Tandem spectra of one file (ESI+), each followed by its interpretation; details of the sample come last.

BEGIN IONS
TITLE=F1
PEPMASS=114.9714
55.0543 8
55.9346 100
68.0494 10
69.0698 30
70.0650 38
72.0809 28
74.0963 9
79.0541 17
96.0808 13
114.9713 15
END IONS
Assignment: Formula: undetermined. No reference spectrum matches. It comes off at 195 s.

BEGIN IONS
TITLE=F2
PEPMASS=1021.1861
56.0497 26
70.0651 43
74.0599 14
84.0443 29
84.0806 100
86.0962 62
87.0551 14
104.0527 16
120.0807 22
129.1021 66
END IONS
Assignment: Small ions: 129.1021 C6H13N2O+, 120.0807 C8H10N+, 87.0551 C3H7N2O+, 86.0962 C5H12N+, 84.0806 C5H10N+, 84.0443 C4H6NO+, 74.0599 C3H8NO+, 70.0651 C4H8N+, 56.0497 C3H6N+. Commonly read as 120.0807 (phenylalanine immonium), 86.0962 (leucine or isoleucine immonium), 84.0806 (lysine or pipecolate immonium), though other structures fit. Formula: undetermined. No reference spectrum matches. It comes off at 278 s.

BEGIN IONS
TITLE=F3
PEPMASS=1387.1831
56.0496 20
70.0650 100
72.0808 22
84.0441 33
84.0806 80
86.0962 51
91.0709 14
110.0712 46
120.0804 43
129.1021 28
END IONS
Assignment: Small ions: 129.1021 C6H13N2O+, 120.0804 C8H10N+, 110.0712 C5H8N3+, 86.0962 C5H12N+, 84.0806 C5H10N+, 84.0441 C4H6NO+, 72.0808 C4H10N+, 70.0650 C4H8N+, 56.0496 C3H6N+. Commonly read as 120.0804 (phenylalanine immonium), 110.0712 (histidine immonium), 86.0962 (leucine or isoleucine immonium), though other structures fit. Formula: undetermined. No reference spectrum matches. It comes off at 294 s.

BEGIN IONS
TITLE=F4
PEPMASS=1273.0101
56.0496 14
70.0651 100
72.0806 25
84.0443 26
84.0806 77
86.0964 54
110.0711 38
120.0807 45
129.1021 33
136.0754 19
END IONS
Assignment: Small ions: 136.0754 C8H10NO+, 129.1021 C6H13N2O+, 120.0807 C8H10N+, 110.0711 C5H8N3+, 86.0964 C5H12N+, 84.0806 C5H10N+, 84.0443 C4H6NO+, 72.0806 C4H10N+, 70.0651 C4H8N+, 56.0496 C3H6N+. Commonly read as 136.0754 (tyrosine immonium), 120.0807 (phenylalanine immonium), 110.0711 (histidine immonium), though other structures fit. Formula: undetermined. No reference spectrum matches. It comes off at 295 s.

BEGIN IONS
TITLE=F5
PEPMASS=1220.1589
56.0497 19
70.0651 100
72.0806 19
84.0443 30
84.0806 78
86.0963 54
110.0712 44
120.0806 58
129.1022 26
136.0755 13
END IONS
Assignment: Small ions: 136.0755 C8H10NO+, 129.1022 C6H13N2O+, 120.0806 C8H10N+, 110.0712 C5H8N3+, 86.0963 C5H12N+, 84.0806 C5H10N+, 84.0443 C4H6NO+, 72.0806 C4H10N+, 70.0651 C4H8N+, 56.0497 C3H6N+. Commonly read as 120.0806 (phenylalanine immonium), 110.0712 (histidine immonium), 86.0963 (leucine or isoleucine immonium), though other structures fit. Formula: undetermined. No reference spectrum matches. It comes off at 295 s.

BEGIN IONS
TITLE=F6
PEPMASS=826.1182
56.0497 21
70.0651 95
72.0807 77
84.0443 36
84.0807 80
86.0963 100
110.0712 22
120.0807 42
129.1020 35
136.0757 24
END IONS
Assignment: Small ions: 136.0757 C8H10NO+, 129.1020 C6H13N2O+, 120.0807 C8H10N+, 110.0712 C5H8N3+, 86.0963 C5H12N+, 84.0807 C5H10N+, 84.0443 C4H6NO+, 72.0807 C4H10N+, 70.0651 C4H8N+, 56.0497 C3H6N+. Commonly read as 136.0757 (tyrosine immonium), 120.0807 (phenylalanine immonium), 110.0712 (histidine immonium), though other structures fit. Formula: undetermined. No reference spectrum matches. It comes off at 297 s.

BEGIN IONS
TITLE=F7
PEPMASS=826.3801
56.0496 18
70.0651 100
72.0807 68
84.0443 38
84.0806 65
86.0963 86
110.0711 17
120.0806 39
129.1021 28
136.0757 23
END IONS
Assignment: Small ions: 136.0757 C8H10NO+, 129.1021 C6H13N2O+, 120.0806 C8H10N+, 110.0711 C5H8N3+, 86.0963 C5H12N+, 84.0806 C5H10N+, 84.0443 C4H6NO+, 72.0807 C4H10N+, 70.0651 C4H8N+, 56.0496 C3H6N+. Commonly read as 136.0757 (tyrosine immonium), 120.0806 (phenylalanine immonium), 110.0711 (histidine immonium), though other structures fit. Formula: undetermined. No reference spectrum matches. It comes off at 297 s.

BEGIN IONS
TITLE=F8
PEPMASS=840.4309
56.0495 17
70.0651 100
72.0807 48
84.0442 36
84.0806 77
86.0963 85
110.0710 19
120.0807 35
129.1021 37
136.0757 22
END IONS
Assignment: Small ions: 136.0757 C8H10NO+, 129.1021 C6H13N2O+, 120.0807 C8H10N+, 110.0710 C5H8N3+, 86.0963 C5H12N+, 84.0806 C5H10N+, 84.0442 C4H6NO+, 72.0807 C4H10N+, 70.0651 C4H8N+, 56.0495 C3H6N+. Commonly read as 136.0757 (tyrosine immonium), 120.0807 (phenylalanine immonium), 110.0710 (histidine immonium), though other structures fit. Formula: undetermined. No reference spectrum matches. It comes off at 297 s.

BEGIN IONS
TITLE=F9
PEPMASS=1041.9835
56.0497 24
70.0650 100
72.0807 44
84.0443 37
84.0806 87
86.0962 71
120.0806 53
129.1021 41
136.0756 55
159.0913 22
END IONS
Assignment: Small ions: 159.0913 C10H11N2+, 136.0756 C8H10NO+, 129.1021 C6H13N2O+, 120.0806 C8H10N+, 86.0962 C5H12N+, 84.0806 C5H10N+, 84.0443 C4H6NO+, 72.0807 C4H10N+, 70.0650 C4H8N+, 56.0497 C3H6N+. Commonly read as 159.0913 (tryptophan immonium), 136.0756 (tyrosine immonium), 120.0806 (phenylalanine immonium), though other structures fit. Formula: undetermined. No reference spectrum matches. It comes off at 299 s.

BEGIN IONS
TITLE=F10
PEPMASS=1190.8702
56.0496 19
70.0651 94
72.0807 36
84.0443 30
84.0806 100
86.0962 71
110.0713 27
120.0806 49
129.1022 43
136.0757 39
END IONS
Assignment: Small ions: 136.0757 C8H10NO+, 129.1022 C6H13N2O+, 120.0806 C8H10N+, 110.0713 C5H8N3+, 86.0962 C5H12N+, 84.0806 C5H10N+, 84.0443 C4H6NO+, 72.0807 C4H10N+, 70.0651 C4H8N+, 56.0496 C3H6N+. Commonly read as 136.0757 (tyrosine immonium), 120.0806 (phenylalanine immonium), 110.0713 (histidine immonium), though other structures fit. Formula: undetermined. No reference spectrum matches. It comes off at 301 s.

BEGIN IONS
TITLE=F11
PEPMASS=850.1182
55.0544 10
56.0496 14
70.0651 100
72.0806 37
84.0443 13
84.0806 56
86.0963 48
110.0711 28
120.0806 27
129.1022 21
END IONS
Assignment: Small ions: 129.1022 C6H13N2O+, 120.0806 C8H10N+, 110.0711 C5H8N3+, 86.0963 C5H12N+, 84.0806 C5H10N+, 84.0443 C4H6NO+, 72.0806 C4H10N+, 70.0651 C4H8N+, 56.0496 C3H6N+, 55.0544 C4H7+. Commonly read as 120.0806 (phenylalanine immonium), 110.0711 (histidine immonium), 86.0963 (leucine or isoleucine immonium), though other structures fit. Formula: undetermined. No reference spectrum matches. It comes off at 314 s.

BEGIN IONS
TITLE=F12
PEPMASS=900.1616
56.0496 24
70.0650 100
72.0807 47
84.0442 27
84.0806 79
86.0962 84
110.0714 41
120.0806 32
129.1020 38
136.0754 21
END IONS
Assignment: Small ions: 136.0754 C8H10NO+, 129.1020 C6H13N2O+, 120.0806 C8H10N+, 110.0714 C5H8N3+, 86.0962 C5H12N+, 84.0806 C5H10N+, 84.0442 C4H6NO+, 72.0807 C4H10N+, 70.0650 C4H8N+, 56.0496 C3H6N+. Commonly read as 136.0754 (tyrosine immonium), 120.0806 (phenylalanine immonium), 110.0714 (histidine immonium), though other structures fit. Formula: undetermined. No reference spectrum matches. It comes off at 321 s.

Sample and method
Organism or sample type: Mus musculus
MS platform: Q Exactive
Study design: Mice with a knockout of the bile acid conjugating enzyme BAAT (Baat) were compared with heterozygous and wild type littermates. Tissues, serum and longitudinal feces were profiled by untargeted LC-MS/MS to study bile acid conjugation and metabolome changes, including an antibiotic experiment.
Material: gallbladder
Extract: 70% methanol
Project: BAAT knockout mouse metabolome
Accession: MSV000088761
